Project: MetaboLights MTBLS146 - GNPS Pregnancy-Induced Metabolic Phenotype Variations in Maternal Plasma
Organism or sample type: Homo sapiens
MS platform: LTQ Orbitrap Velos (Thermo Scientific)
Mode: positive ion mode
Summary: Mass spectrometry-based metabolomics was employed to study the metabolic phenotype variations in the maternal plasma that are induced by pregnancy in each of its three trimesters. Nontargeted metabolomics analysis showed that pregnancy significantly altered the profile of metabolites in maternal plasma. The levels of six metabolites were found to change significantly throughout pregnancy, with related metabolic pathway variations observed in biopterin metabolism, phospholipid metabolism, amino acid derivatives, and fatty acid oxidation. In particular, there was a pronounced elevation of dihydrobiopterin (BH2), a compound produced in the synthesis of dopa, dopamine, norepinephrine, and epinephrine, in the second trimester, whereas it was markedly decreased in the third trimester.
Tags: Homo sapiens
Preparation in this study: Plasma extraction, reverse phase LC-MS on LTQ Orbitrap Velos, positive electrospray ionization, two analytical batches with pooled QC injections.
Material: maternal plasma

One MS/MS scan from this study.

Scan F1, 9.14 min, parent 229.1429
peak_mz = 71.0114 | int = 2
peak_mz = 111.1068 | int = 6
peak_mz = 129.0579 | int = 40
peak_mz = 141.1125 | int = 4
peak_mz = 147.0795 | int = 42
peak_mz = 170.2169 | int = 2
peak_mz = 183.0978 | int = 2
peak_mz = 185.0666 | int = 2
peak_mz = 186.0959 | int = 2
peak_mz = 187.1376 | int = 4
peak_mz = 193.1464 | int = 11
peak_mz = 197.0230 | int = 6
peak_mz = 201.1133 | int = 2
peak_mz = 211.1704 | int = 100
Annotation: Ion formula probably C12H21O4+. A better scan would help confirm this. Much of the strong signal is not assigned to this ion.
